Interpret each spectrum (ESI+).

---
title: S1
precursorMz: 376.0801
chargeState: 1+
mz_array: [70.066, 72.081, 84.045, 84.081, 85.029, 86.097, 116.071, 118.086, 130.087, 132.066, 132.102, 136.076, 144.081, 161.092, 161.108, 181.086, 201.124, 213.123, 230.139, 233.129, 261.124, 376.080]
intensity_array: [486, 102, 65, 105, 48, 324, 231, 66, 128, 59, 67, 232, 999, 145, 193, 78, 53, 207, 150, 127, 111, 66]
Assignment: Low-mass fragments fit 161.108 C10H13N2+, 161.092 C6H13N2O3+, 144.081 C10H10N+, 136.076 C8H10NO+, 132.102 C6H14NO2+, 132.066 C5H10NO3+, 130.087 C6H12NO2+, 118.086 C5H12NO2+, 116.071 C5H10NO2+, 86.097 C5H12N+, 84.081 C5H10N+, 84.045 C4H6NO+, 72.081 C4H10N+, 70.066 C4H8N+. Possible markers: 136.076 (tyrosine immonium), 86.097 (leucine or isoleucine immonium), 70.066 (proline immonium). No confident formula. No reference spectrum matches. Eluted at 1.3 min.

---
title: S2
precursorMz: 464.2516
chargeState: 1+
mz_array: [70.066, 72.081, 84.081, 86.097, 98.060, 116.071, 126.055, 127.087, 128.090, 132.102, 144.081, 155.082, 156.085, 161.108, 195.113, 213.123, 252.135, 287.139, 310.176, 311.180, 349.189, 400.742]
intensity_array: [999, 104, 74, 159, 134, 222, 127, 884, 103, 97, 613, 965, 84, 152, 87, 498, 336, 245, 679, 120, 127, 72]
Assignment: [M+H]+ of C22H33N5O6; probably NCC(=O)N1CCCC1C(=O)N1CCCC1C(=O)N1CCCC1C(=O)N1CCCC1C(=O)O or a near isomer. Confidence 0.72. Eluted at 1.4 min.
Annotated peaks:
- 70.066 C4H8N+
- 72.081 C4H10N+
- 84.081 C5H10N+
- 86.097 C5H12N+
- 98.060 C5H8NO+
- 116.071 C5H10NO2+
- 126.055 C6H8NO2+
- 127.087 C6H11N2O+
- 132.102 C6H14NO2+
- 144.081 C10H10N+
- 155.082 C7H11N2O2+
- 161.108 C10H13N2+
- 195.113 C10H15N2O2+
- 213.123 C10H17N2O3+
- 252.135 C12H18N3O3+
- 287.139 C16H19N2O3+
- 310.176 C15H24N3O4+
Structure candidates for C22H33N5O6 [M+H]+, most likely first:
- NCC(=O)N1CCCC1C(=O)N1CCCC1C(=O)N1CCCC1C(=O)N1CCCC1C(=O)O (72%)
- none of these (28%)

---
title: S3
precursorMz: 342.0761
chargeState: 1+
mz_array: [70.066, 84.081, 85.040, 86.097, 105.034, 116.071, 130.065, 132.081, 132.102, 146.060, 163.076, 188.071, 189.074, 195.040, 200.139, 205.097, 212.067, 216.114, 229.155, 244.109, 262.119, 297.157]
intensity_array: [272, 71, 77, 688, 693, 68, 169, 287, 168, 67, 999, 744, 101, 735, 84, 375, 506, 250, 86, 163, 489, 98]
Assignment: Precursor loses SO3 to 262.119. Formula candidates: C13H16N3O6S+ (92% of fragment height). The first would be C13H15N3O6S as [M+H]+. If C13H16N3O6S+: main product ions: 262.119 C13H16N3O3+, 244.109 C13H14N3O2+, 216.114 C12H14N3O+, 212.067 C8H10N3O4+, 205.097 C11H13N2O2+, 195.040 C8H7N2O4+, 188.071 C11H10NO2+, 163.076 C10H11O2+, 146.060 C9H8NO+, 132.081 C9H10N+, 130.065 C9H8N+, 116.071 C5H10NO2+, 105.034 C7H5O+, 86.097 C5H12N+, 85.040 C3H5N2O+, 84.081 C5H10N+, 70.066 C4H8N+. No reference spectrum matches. Eluted at 1.5 min.

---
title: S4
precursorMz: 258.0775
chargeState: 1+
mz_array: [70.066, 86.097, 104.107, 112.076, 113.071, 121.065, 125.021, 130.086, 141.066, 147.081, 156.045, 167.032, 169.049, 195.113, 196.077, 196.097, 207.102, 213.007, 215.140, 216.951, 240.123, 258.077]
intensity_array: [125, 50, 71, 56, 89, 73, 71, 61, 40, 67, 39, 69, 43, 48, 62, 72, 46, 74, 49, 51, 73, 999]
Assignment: Ion C9H17NNaO4S+, likely [M+Na]+ of C9H17NO4S; structure open. Another ion of the same compound would help confirm this. Confidence 0.90. Eluted at 1.5 min.
Annotated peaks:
- 70.066 C4H8N+
- 86.097 C5H12N+
- 104.107 C5H14NO+
- 112.076 C6H10NO+
- 121.065 C8H9O+
- 125.021 C4H6NaO3+
- 130.086 C6H12NO2+
- 156.045 C5H11NNaOS+
- 167.032 C6H8NaO4+ loss of C3H9NS
- 196.077 C8H15NNaOS+ loss of CH2O3
- 258.077 C9H17NNaO4S+ (precursor)

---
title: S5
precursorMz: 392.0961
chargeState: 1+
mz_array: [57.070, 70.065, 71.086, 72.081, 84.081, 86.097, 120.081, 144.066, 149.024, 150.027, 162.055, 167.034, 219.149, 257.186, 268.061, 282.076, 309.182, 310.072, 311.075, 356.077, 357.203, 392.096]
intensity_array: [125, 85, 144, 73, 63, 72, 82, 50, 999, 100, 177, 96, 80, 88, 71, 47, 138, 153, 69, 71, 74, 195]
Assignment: Ion C16H19NNaO9+, likely [M+Na]+ of C16H19NO9; structure open. Another ion of the same compound would help confirm this. Confidence 0.90. Eluted at 1.6 min.
Annotated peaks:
- 57.070 C4H9+
- 70.065 C4H8N+
- 71.086 C5H11+
- 72.081 C4H10N+
- 84.081 C5H10N+
- 86.097 C5H12N+
- 120.081 C8H10N+
- 144.066 C6H10NO3+
- 149.024 C8H5O3+
- 162.055 C9H8NO2+
- 167.034 C8H7O4+
- 268.061 C15H10NO4+
- 392.096 C16H19NNaO9+ (precursor)

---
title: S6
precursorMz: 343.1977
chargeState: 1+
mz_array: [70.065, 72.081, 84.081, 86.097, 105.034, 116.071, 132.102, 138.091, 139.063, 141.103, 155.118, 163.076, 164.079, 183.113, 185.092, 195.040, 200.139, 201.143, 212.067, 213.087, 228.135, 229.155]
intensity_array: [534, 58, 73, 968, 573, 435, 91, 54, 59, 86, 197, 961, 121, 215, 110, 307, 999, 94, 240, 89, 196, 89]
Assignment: [M+H]+ of C15H26N4O5; a weak lead is Asn-Leu-Pro, CC(C)CC(NC(=O)C(N)CC(N)=O)C(=O)N1CCCC1C(=O)O or something close to it. Confidence 0.52. Eluted at 1.6 min.
Annotated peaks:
- 70.065 C4H8N+
- 72.081 C4H10N+
- 84.081 C5H10N+
- 86.097 C5H12N+
- 105.034 C7H5O+
- 116.071 C5H10NO2+
- 132.102 C6H14NO2+
- 138.091 C8H12NO+
- 141.103 C7H13N2O+
- 155.118 C8H15N2O+
- 163.076 C10H11O2+
- 183.113 C9H15N2O2+
- 185.092 C8H13N2O3+
- 200.139 C9H18N3O2+
- 212.067 C8H10N3O4+
- 213.087 C9H13N2O4+
- 228.135 C10H18N3O3+
- 229.155 C11H21N2O3+
Structure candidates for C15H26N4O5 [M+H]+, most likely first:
- Asn-Ile-Pro, CCC(C)C(NC(=O)C(N)CC(N)=O)C(=O)N1CCCC1C(=O)O (27%)
- Asn-Leu-Pro, CC(C)CC(NC(=O)C(N)CC(N)=O)C(=O)N1CCCC1C(=O)O (9%)
- none of these (64%)

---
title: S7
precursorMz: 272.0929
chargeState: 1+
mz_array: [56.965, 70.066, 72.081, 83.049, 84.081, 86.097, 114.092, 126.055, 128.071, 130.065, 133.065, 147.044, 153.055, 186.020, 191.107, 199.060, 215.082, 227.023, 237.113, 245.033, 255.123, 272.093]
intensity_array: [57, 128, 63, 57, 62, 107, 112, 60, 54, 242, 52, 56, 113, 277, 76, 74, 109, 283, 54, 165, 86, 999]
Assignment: Ion C10H19NNaO4S+, likely [M+Na]+ of C10H19NO4S; structure open. Another ion of the same compound would help confirm this. Confidence 0.90. Eluted at 1.8 min.
Annotated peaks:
- 70.066 C4H8N+
- 72.081 C4H10N+
- 83.049 C5H7O+
- 84.081 C5H10N+
- 86.097 C5H12N+
- 114.092 C6H12NO+
- 126.055 C6H8NO2+
- 128.071 C6H10NO2+
- 130.065 C9H8N+
- 133.065 C9H9O+
- 147.044 C9H7O2+
- 153.055 C8H9O3+
- 186.020 C5H9NNaO3S+ loss of C5H10O
- 272.093 C10H19NNaO4S+ (precursor)

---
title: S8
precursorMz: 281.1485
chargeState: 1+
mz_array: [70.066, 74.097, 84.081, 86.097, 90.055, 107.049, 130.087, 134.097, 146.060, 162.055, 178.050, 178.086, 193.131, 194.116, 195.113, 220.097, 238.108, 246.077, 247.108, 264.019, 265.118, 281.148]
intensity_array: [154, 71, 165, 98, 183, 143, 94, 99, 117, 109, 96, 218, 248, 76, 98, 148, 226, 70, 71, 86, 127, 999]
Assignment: Low-mass fragments fit 134.097 C9H12N+, 130.087 C6H12NO2+, 107.049 C7H7O+, 90.055 C3H8NO2+, 86.097 C5H12N+, 84.081 C5H10N+, 74.097 C4H12N+, 70.066 C4H8N+. Possible markers: 86.097 (leucine or isoleucine immonium), 84.081 (lysine or pipecolate immonium), 70.066 (proline immonium). No confident formula. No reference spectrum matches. Eluted at 1.8 min.

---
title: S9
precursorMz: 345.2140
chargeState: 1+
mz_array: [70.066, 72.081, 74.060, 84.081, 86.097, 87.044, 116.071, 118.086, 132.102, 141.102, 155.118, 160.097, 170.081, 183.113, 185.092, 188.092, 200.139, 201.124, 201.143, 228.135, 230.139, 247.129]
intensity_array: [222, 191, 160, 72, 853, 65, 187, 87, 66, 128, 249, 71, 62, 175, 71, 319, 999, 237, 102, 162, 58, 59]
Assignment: [M+H]+ of C15H28N4O5; a weak lead is Asn-Ile-Val, CCC(C)C(NC(=O)C(N)CC(N)=O)C(=O)NC(C(=O)O)C(C)C or something close to it. Confidence 0.52. Eluted at 1.9 min.
Annotated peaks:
- 70.066 C4H8N+
- 72.081 C4H10N+
- 74.060 C3H8NO+
- 84.081 C5H10N+
- 86.097 C5H12N+
- 87.044 C4H7O2+
- 116.071 C5H10NO2+
- 118.086 C5H12NO2+
- 132.102 C6H14NO2+
- 141.102 C7H13N2O+
- 155.118 C8H15N2O+
- 160.097 C7H14NO3+
- 170.081 C8H12NO3+
- 183.113 C9H15N2O2+
- 185.092 C8H13N2O3+
- 188.092 C8H14NO4+
- 200.139 C9H18N3O2+
- 201.124 C9H17N2O3+
- 228.135 C10H18N3O3+
- 230.139 C11H20NO4+
- 247.129 C10H19N2O5+ loss of C5H10N2
Structure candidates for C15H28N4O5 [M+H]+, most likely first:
- Asn-Ile-Val, CCC(C)C(NC(=O)C(N)CC(N)=O)C(=O)NC(C(=O)O)C(C)C (29%)
- Asn-Leu-Val, CC(C)CC(NC(=O)C(N)CC(N)=O)C(=O)NC(C(=O)O)C(C)C (7%)
- none of these (64%)

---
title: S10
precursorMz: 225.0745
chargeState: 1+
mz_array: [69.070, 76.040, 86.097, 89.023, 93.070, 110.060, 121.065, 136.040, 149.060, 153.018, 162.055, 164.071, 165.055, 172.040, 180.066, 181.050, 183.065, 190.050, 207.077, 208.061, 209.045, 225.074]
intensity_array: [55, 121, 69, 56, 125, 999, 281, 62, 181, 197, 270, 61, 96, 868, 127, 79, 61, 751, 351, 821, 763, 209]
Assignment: Low-mass fragments fit 121.065 C8H9O+, 93.070 C7H9+, 89.023 C3H5O3+, 76.040 C2H6NO2+, 69.070 C5H9+. No confident formula. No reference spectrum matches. Eluted at 2.0 min.

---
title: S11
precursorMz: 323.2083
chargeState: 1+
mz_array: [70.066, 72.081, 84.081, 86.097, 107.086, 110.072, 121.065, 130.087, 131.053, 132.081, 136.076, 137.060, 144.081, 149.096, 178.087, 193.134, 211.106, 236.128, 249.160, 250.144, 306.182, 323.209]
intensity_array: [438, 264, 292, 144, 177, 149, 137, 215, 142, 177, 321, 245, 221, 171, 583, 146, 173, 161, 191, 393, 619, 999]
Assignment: Ion C16H27N4O3+, likely [M+H]+ of C16H26N4O3; structure open. A better scan would help confirm this. Confidence 0.78. Eluted at 2.0 min.
Annotated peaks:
- 70.066 C4H8N+
- 72.081 C4H10N+
- 84.081 C5H10N+
- 86.097 C5H12N+
- 107.086 C8H11+
- 110.072 C5H8N3+
- 121.065 C8H9O+
- 130.087 C6H12NO2+
- 132.081 C9H10N+
- 136.076 C8H10NO+
- 137.060 C8H9O2+
- 144.081 C10H10N+
- 149.096 C10H13O+
- 178.087 C10H12NO2+
- 193.134 C11H17N2O+
- 236.128 C13H18NO3+ loss of C3H9N3
- 249.160 C14H21N2O2+ loss of C2H6N2O
- 250.144 C14H20NO3+ loss of C2H7N3
- 306.182 C16H24N3O3+ loss of NH3
- 323.209 C16H27N4O3+ (precursor)
Structure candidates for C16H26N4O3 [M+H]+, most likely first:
- CNC(=N)NCCCCNC(=O)CCc1ccc(O)c(OC)c1 (in silico) (10%)
- none of these (90%)

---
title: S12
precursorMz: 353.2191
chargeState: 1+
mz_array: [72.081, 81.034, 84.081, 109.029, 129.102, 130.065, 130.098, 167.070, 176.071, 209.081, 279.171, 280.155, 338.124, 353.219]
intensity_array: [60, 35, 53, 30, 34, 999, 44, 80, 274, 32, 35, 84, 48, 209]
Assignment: Formula candidates: C17H29N4O4+ (96% of fragment height). The first would be C17H28N4O4 as [M+H]+. If C17H29N4O4+: main product ions: 280.155 C15H22NO4+, 176.071 C10H10NO2+, 167.070 C9H11O3+, 130.098 C5H12N3O+, 130.065 C9H8N+, 84.081 C5H10N+, 72.081 C4H10N+. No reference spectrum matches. Eluted at 2.1 min.

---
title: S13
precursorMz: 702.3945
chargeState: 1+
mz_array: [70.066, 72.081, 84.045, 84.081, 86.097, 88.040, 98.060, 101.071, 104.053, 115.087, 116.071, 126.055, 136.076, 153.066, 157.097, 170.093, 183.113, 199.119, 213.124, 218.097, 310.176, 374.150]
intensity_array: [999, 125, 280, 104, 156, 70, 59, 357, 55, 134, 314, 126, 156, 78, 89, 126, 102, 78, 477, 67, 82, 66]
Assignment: Low-mass fragments fit 170.093 C7H12N3O2+, 157.097 C7H13N2O2+, 153.066 C7H9N2O2+, 136.076 C8H10NO+, 126.055 C6H8NO2+, 116.071 C5H10NO2+, 115.087 C5H11N2O+, 101.071 C4H9N2O+, 98.060 C5H8NO+, 88.040 C3H6NO2+, 86.097 C5H12N+, 84.081 C5H10N+, 84.045 C4H6NO+, 72.081 C4H10N+, 70.066 C4H8N+. Possible markers: 136.076 (tyrosine immonium), 86.097 (leucine or isoleucine immonium), 84.045 (glutamate or glutamine fragment). No confident formula. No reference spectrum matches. Eluted at 2.1 min.

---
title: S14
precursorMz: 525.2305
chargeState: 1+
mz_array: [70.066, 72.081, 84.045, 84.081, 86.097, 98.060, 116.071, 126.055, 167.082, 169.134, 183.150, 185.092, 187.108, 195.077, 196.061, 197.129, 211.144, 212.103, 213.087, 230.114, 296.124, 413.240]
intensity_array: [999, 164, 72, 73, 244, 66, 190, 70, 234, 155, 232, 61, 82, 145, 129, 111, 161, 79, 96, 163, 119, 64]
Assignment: Best ion formula, uncertain: C25H34N4NaO7+. Another ion of the same compound would help confirm this. Confidence 0.71. Eluted at 2.2 min.
Annotated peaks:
- 70.066 C4H8N+
- 72.081 C4H10N+
- 84.045 C4H6NO+
- 84.081 C5H10N+
- 86.097 C5H12N+
- 98.060 C5H8NO+
- 116.071 C5H10NO2+
- 126.055 C6H8NO2+
- 167.082 C8H11N2O2+
- 169.134 C9H17N2O+
- 183.150 C10H19N2O+
- 185.092 C8H13N2O3+
- 187.108 C8H15N2O3+
- 195.077 C9H11N2O3+
- 196.061 C9H10NO4+
- 197.129 C10H17N2O2+
- 211.144 C11H19N2O2+
- 212.103 C9H14N3O3+
- 213.087 C9H13N2O4+
- 230.114 C9H16N3O4+
- 296.124 C13H18N3O5+

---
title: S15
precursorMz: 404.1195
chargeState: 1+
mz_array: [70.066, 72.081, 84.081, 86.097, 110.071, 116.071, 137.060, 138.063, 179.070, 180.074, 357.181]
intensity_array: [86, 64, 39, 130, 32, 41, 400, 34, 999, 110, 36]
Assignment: Low-mass fragments fit 137.060 C8H9O2+, 86.097 C5H12N+, 72.081 C4H10N+, 70.066 C4H8N+. No confident formula. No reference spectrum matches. Eluted at 2.2 min.

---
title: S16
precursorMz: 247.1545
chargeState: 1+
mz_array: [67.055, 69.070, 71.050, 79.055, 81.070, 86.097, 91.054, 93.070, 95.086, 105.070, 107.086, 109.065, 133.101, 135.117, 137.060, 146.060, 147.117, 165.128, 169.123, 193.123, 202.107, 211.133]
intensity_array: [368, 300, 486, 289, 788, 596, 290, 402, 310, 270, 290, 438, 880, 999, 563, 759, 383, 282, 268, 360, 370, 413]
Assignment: Precursor loses 2 H2O to 211.133, 3 H2O to 193.123. Low-mass fragments fit 169.123 C10H17O2+, 95.086 C7H11+, 86.097 C5H12N+, 81.070 C6H9+, 71.050 C4H7O+, 69.070 C5H9+, 67.055 C5H7+. Possible markers: 86.097 (leucine or isoleucine immonium). No confident formula. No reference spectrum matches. Eluted at 2.3 min.

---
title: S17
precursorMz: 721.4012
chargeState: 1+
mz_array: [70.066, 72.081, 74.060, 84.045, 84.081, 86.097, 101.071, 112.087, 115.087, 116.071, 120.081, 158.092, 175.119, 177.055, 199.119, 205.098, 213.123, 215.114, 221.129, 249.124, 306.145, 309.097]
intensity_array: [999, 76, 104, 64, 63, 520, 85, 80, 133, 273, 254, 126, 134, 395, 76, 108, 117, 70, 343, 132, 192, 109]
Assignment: Low-mass fragments fit 158.092 C6H12N3O2+, 120.081 C8H10N+, 116.071 C5H10NO2+, 115.087 C5H11N2O+, 112.087 C5H10N3+, 101.071 C4H9N2O+, 86.097 C5H12N+, 84.081 C5H10N+, 84.045 C4H6NO+, 74.060 C3H8NO+, 72.081 C4H10N+, 70.066 C4H8N+. Possible markers: 120.081 (phenylalanine immonium), 86.097 (leucine or isoleucine immonium), 70.066 (proline immonium). No confident formula. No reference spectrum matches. Eluted at 2.3 min.

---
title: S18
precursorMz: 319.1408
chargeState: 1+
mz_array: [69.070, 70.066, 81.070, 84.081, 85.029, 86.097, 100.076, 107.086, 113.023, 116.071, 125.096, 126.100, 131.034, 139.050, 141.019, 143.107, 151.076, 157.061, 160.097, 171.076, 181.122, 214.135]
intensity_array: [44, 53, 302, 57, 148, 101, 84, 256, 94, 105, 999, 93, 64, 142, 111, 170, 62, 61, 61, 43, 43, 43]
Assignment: Low-mass fragments fit 160.097 C7H14NO3+, 157.061 C6H9N2O3+, 151.076 C9H11O2+, 143.107 C8H15O2+, 141.019 C6H5O4+, 139.050 C6H7N2O2+, 131.034 C5H7O4+, 125.096 C8H13O+, 116.071 C5H10NO2+, 113.023 C5H5O3+, 107.086 C8H11+, 100.076 C5H10NO+, 86.097 C5H12N+, 85.029 C4H5O2+, 84.081 C5H10N+, 81.070 C6H9+, 70.066 C4H8N+. Formula candidates: C15H19N4O4+ (96% of fragment height). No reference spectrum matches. Eluted at 2.4 min.

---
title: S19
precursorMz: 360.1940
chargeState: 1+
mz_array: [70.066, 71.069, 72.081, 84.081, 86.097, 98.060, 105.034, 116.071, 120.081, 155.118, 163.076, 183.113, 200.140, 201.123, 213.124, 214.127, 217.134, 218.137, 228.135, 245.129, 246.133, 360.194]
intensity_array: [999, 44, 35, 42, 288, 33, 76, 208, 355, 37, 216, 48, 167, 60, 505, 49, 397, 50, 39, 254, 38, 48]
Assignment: Low-mass fragments fit 120.081 C8H10N+, 116.071 C5H10NO2+, 86.097 C5H12N+, 70.066 C4H8N+. Possible markers: 120.081 (phenylalanine immonium), 86.097 (leucine or isoleucine immonium), 70.066 (proline immonium). No confident formula. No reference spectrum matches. Eluted at 2.4 min.

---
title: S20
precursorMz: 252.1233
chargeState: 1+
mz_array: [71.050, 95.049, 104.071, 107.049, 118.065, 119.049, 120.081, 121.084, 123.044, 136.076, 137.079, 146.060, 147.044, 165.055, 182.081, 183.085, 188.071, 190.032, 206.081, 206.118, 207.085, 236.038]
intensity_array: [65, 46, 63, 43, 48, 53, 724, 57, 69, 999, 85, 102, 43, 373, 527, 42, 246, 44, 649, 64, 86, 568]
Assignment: [M+H]+ of C13H17NO4; probably Tyr-C4:0, CCCC(=O)NC(Cc1ccc(O)cc1)C(=O)O or a near isomer. Confidence 0.79. Eluted at 2.4 min.
Annotated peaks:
- 71.050 C4H7O+
- 95.049 C6H7O+
- 104.071 C4H10NO2+
- 107.049 C7H7O+
- 118.065 C8H8N+
- 119.049 C8H7O+
- 120.081 C8H10N+
- 123.044 C7H7O2+
- 136.076 C8H10NO+
- 146.060 C9H8NO+
- 147.044 C9H7O2+
- 165.055 C9H9O3+ loss of C4H9NO
- 182.081 C9H12NO3+ loss of C4H6O
- 188.071 C11H10NO2+ loss of C2H8O2
- 206.081 C11H12NO3+ loss of C2H6O
- 206.118 C12H16NO2+ loss of CH2O2
Structure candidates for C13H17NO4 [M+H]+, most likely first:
- Tyr-C4:0, CCCC(=O)NC(Cc1ccc(O)cc1)C(=O)O (46%)
- CC(C)C(=O)NC(Cc1ccc(O)cc1)C(=O)O (3%)
- none of these (51%)

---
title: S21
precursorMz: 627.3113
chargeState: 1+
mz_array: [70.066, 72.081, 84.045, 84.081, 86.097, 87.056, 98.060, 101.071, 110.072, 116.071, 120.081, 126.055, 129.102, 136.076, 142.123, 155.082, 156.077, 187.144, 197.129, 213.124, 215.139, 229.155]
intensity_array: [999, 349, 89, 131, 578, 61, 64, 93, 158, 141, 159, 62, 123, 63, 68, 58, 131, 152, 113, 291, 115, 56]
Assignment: Low-mass fragments fit 156.077 C6H10N3O2+, 155.082 C7H11N2O2+, 142.123 C8H16NO+, 136.076 C8H10NO+, 129.102 C6H13N2O+, 126.055 C6H8NO2+, 120.081 C8H10N+, 116.071 C5H10NO2+, 110.072 C5H8N3+, 101.071 C4H9N2O+, 98.060 C5H8NO+, 87.056 C3H7N2O+, 86.097 C5H12N+, 84.081 C5H10N+, 84.045 C4H6NO+, 72.081 C4H10N+, 70.066 C4H8N+. Possible markers: 120.081 (phenylalanine immonium), 110.072 (histidine immonium), 86.097 (leucine or isoleucine immonium). No confident formula. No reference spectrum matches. Eluted at 2.5 min.

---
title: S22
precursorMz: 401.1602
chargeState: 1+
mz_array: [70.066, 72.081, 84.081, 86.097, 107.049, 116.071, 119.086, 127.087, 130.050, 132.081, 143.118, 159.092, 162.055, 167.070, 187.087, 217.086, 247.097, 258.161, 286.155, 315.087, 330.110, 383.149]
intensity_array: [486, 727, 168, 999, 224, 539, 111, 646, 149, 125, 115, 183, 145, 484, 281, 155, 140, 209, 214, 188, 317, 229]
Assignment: Precursor loses H2O to 383.149. Low-mass fragments fit 159.092 C10H11N2+, 143.118 C7H15N2O+, 132.081 C9H10N+, 130.050 C5H8NO3+, 127.087 C6H11N2O+, 119.086 C9H11+, 116.071 C5H10NO2+, 107.049 C7H7O+, 86.097 C5H12N+, 84.081 C5H10N+, 72.081 C4H10N+, 70.066 C4H8N+. Possible markers: 159.092 (tryptophan immonium), 86.097 (leucine or isoleucine immonium), 84.081 (lysine or pipecolate immonium). No confident formula. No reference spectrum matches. Eluted at 2.6 min.

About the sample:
Source: Mus musculus
Mass spectrometer: Q Exactive
Study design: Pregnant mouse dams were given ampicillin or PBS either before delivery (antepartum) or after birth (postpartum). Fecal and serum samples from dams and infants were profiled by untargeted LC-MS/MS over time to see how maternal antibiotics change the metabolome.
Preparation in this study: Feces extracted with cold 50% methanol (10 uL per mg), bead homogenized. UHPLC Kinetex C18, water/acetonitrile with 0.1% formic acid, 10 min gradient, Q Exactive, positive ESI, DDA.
Material: feces
Method: C18 positive mode DDA Q Exactive
Dataset: Maternal Infant Mouse Antibiotics
